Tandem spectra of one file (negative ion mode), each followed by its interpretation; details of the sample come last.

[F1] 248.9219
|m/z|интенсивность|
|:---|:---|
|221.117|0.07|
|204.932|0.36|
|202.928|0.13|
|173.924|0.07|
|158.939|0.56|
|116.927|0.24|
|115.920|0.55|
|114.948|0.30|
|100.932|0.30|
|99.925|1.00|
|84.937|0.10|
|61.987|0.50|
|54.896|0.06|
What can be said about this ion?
Likely inorganic or metal-containing ion. It comes off at 14.9 min. Collision energy 30.

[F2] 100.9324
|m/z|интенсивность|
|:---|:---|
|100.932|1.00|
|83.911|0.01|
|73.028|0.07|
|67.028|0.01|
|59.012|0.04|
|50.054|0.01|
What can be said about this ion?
Unknown. It comes off at 14.9 min. Collision energy 30.

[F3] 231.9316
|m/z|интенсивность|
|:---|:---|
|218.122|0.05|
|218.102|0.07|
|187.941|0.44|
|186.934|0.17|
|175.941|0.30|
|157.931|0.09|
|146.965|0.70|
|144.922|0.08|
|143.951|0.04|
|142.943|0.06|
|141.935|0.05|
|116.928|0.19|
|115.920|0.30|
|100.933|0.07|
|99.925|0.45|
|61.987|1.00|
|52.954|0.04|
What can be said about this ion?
Likely inorganic or metal-containing ion. It comes off at 15.0 min. Collision energy 30.

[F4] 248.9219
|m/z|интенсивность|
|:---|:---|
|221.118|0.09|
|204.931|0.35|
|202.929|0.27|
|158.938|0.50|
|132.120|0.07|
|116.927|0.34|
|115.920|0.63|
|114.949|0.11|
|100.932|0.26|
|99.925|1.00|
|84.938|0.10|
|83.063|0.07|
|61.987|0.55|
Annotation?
Likely inorganic or metal-containing ion. It comes off at 15.0 min. Collision energy 30.

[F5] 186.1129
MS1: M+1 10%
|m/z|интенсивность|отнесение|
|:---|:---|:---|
|186.113|1.00|C9H16NO3- precursor|
|157.883|0.02||
|142.123|0.06|C8H16NO- (loss of CO2)|
|139.872|0.02||
|125.096|0.81|C8H13O- (loss of CH3NO2)|
|115.919|0.03||
|97.065|0.05|C6H9O- (loss of C3H7NO2)|
Best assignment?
[M-H]- of C9H17NO3; best candidate, uncertain: 9-amino-9-oxononanoic acid, NC(=O)CCCCCCCC(=O)O. Likely class: Fatty Acyls. It comes off at 15.0 min. Collision energy 30.
Ranked candidates for C9H17NO3 [M-H]-: 9-amino-9-oxononanoic acid, NC(=O)CCCCCCCC(=O)O (0.50); 8-amino-2-methyl-8-oxooctanoic acid, CC(CCCCCC(N)=O)C(=O)O (0.04); none of these (0.46)

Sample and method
Species: Arabidopsis thaliana
Instrument: Thermo Q Exactive HF hybrid Orbitrap
Material: plant tissue
Method: HILIC amide, negative mode
Study: Arabidopsis Nit1 knockout metabolomics
